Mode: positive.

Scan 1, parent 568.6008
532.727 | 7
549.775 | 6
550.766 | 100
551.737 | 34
Ion formula C37H78NO2+; adduct and structure open. A better scan would help confirm this. RT 3511 s.

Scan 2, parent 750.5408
361.356 | 20
364.336 | 100
387.347 | 45 = C23H47O4+
390.310 | 86 = C21H45NO3P+
391.085 | 5
609.600 | 6
732.662 | 30
Ion formula C43H77NO7P+; adduct and structure open. A better scan would help confirm this. RT 3426 s.

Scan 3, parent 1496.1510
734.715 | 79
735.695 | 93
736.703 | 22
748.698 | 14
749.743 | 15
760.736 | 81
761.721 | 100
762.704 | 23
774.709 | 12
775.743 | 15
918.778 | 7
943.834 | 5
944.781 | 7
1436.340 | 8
Tentative composition C82H165N2O16P2+. Another ion of the same compound would help confirm this. Some main peaks are unassigned, so the spectrum may be mixed. RT 3393 s.

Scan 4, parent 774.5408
184.036 | 17 = C4H11NO5P+
184.993 | 4
385.320 | 30
390.301 | 100 = C24H40NO3+
390.959 | 5
756.646 | 19
Ion formula C45H77NO7P+; adduct and structure open. A better scan would help confirm this. RT 3413 s.

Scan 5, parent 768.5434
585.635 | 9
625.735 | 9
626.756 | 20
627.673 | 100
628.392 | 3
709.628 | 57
Tentative composition C41H80NNaO8P+. A better scan would help confirm this. Some main peaks are unassigned, so the spectrum may be mixed. RT 3327 s.

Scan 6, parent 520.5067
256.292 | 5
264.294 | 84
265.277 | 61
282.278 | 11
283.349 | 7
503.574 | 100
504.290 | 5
Ion formula C34H66NO2+; adduct and structure open. A better scan would help confirm this. Some main peaks are unassigned, so the spectrum may be mixed. RT 3414 s.

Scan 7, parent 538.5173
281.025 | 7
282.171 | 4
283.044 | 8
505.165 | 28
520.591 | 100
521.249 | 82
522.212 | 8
Tentative composition C34H68NO3+. A better scan would help confirm this. Some main peaks are unassigned, so the spectrum may be mixed. RT 3431 s.

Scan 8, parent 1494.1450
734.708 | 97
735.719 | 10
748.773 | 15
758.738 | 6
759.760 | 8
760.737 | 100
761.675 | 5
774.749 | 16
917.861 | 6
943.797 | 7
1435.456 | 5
Tentative composition C80H164N2NaO16P2+. Another ion of the same compound would help confirm this. Some main peaks are unassigned, so the spectrum may be mixed. RT 3390 s.

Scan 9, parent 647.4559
479.270 | 24 = C30H40O3P+
535.332 | 100 = C34H48O3P+
591.395 | 13 = C38H56O3P+ loss of C4H8
[M+H]+ of C42H63O3P; probably Irgafos 168, CC(C)(C)c1ccc(OP(Oc2ccc(C(C)(C)C)cc2C(C)(C)C)Oc2ccc(C(C)(C)C)cc2C(C)(C)C)c(C(C)(C)C)c1 or a near isomer. Class: Benzene and substituted derivatives. RT 3441 s.
Structure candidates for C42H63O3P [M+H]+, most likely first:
  Irgafos 168, CC(C)(C)c1ccc(OP(Oc2ccc(C(C)(C)C)cc2C(C)(C)C)Oc2ccc(C(C)(C)C)cc2C(C)(C)C)c(C(C)(C)C)c1 (41%)
  other (59%)

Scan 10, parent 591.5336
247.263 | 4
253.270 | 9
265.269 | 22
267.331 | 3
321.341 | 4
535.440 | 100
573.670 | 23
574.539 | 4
Ion formula C38H71O4+; adduct and structure open. A better scan would help confirm this. RT 3520 s.

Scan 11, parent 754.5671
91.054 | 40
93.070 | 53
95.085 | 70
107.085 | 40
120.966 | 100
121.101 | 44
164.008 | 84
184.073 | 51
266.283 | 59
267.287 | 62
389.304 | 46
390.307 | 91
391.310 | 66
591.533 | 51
Low-mass fragments fit 121.101 C9H13+, 107.085 C8H11+, 95.085 C7H11+, 93.070 C7H9+, 91.054 C7H7+. RT 3522 s.

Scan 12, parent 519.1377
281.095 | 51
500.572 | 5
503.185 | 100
Likely siloxane background ion. A better scan would help confirm this. RT 3384 s.

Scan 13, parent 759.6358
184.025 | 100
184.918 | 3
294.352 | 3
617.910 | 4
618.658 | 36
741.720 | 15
Tentative composition C43H88N2O6P+. RT 3544 s.

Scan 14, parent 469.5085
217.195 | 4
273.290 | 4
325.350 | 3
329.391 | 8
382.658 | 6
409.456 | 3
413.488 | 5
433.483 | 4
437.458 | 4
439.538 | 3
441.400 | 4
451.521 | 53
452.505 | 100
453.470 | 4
Tentative composition C30H65N2O+. A better scan would help confirm this. RT 3365 s.

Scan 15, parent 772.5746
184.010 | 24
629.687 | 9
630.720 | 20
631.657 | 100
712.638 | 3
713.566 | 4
Tentative composition C43H81NO8P+. The selected precursor is its M+2 isotope peak. RT 3531 s.

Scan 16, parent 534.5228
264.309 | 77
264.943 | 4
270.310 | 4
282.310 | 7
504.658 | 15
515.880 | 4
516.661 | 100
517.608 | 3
Ion formula C35H68NO2+; adduct and structure open. A better scan would help confirm this. Some main peaks are unassigned, so the spectrum may be mixed. RT 3503 s.

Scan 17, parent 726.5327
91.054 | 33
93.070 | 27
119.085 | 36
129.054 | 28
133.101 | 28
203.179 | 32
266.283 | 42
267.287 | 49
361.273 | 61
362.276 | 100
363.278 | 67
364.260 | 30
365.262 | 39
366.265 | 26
Tentative composition C41H75NO7P+. The selected precursor is its M+2 isotope peak. RT 3400 s.

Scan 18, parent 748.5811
184.065 | 100
255.253 | 7
283.294 | 10
311.385 | 3
364.285 | 53 = C22H38NO3+
385.363 | 19 = C24H49O3+
730.654 | 11
Tentative composition C41H83NO8P+. Class: Glycerophospholipids. A better scan would help confirm this. RT 3440 s.

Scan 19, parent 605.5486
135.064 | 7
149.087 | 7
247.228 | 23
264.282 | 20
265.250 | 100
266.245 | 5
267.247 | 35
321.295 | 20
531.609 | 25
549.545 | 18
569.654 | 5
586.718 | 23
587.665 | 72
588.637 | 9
Tentative composition C39H73O4+. RT 3370 s.

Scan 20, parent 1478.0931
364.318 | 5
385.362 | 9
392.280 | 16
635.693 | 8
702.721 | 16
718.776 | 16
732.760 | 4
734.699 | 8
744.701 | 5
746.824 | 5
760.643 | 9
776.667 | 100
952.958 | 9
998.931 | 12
Ion formula C82H156N2NaO14P2+; adduct and structure open. Another ion of the same compound would help confirm this. Some main peaks are unassigned, so the spectrum may be mixed. RT 3532 s.

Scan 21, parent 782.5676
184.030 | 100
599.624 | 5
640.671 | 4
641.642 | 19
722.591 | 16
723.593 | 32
Probably PC 36:4, C44H80NO8P, as [M+H]+. RT 3382 s.

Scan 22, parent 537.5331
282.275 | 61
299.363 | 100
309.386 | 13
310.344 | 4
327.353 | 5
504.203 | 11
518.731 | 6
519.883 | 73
Ion formula C34H69N2O2+; adduct and structure open. A better scan would help confirm this. Some main peaks are unassigned, so the spectrum may be mixed. RT 3494 s.

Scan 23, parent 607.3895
439.202 | 21 = C26H32O4P+
495.264 | 100 = C30H40O4P+
551.327 | 29 = C34H48O4P+ loss of C4H8
C38H56O4P+; most likely C38H55O4P as [M+H]+. No structure assigned. RT 3385 s.
Structure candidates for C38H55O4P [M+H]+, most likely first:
  CC(C)(C)c1ccc(OP(=O)(Oc2ccc(C(C)(C)C)cc2C(C)(C)C)Oc2ccc(C(C)(C)C)cc2C(C)(C)C)cc1 (in silico) (16%)
  (2-tert-butylphenyl) bis(2,4-ditert-butylphenyl) phosphate, CC(C)(C)c1ccc(OP(=O)(Oc2ccccc2C(C)(C)C)Oc2ccc(C(C)(C)C)cc2C(C)(C)C)c(C(C)(C)C)c1 (4%)
  other (80%)

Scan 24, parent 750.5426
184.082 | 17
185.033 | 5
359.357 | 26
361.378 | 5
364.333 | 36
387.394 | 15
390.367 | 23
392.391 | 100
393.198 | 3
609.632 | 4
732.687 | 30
Tentative composition C43H77NO7P+. A better scan would help confirm this. RT 3488 s.

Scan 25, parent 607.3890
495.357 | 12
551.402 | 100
C38H56O4P+; most likely C38H55O4P as [M+H]+. No structure assigned. A better scan would help confirm this. RT 3322 s.
Structure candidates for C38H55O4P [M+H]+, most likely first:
  CC(C)(C)c1ccc(OP(=O)(Oc2ccc(C(C)(C)C)cc2C(C)(C)C)Oc2ccc(C(C)(C)C)cc2C(C)(C)C)cc1 (in silico) (12%)
  (2-tert-butylphenyl) bis(2,4-ditert-butylphenyl) phosphate, CC(C)(C)c1ccc(OP(=O)(Oc2ccccc2C(C)(C)C)Oc2ccc(C(C)(C)C)cc2C(C)(C)C)c(C(C)(C)C)c1 (3%)
  other (85%)

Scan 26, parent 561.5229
93.070 | 35 = C7H9+
95.085 | 84 = C7H11+
97.065 | 30 = C6H9O+
97.101 | 44 = C7H13+
107.085 | 33 = C8H11+
109.101 | 77 = C8H13+
111.117 | 22 = C8H15+
121.101 | 60 = C9H13+
123.117 | 44 = C9H15+
135.116 | 45 = C10H15+
149.132 | 24 = C11H17+
262.252 | 19
279.267 | 100 = C19H35O+
561.525 | 27 = precursor
C37H69O3+; most likely C37H68O3 as [M+H]+. No structure assigned. RT 3532 s.

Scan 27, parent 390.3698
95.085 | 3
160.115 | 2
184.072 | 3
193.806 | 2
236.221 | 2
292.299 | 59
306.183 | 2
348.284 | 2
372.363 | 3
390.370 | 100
Candidate ion formulas, none certain: C26H48NO+ (50% of fragment height). RT 3332 s.

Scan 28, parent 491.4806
95.085 | 67 = C7H11+
97.101 | 29 = C7H13+
109.101 | 100 = C8H13+
111.117 | 21 = C8H15+
113.059 | 95 = C6H9O2+
121.101 | 17 = C9H13+
123.080 | 31 = C8H11O+
123.117 | 80 = C9H15+
127.075 | 21 = C7H11O2+
137.096 | 34 = C9H13O+
137.132 | 64 = C10H17+
151.111 | 21 = C10H15O+
151.148 | 42 = C11H19+
155.106 | 23 = C9H15O2+
Tentative composition C33H63O2+. RT 3517 s.

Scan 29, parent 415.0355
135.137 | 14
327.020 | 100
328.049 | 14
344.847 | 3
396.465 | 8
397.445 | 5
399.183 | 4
Likely inorganic or metal-containing ion. A better scan would help confirm this. RT 3373 s.

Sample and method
Organism or sample type: Homo sapiens
Mass spectrometer: LTQ Orbitrap Velos
Treatment: icMERS-CoV infection
Time: 24 h
Method: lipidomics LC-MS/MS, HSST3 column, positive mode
Material: primary lung fibroblasts
Dataset: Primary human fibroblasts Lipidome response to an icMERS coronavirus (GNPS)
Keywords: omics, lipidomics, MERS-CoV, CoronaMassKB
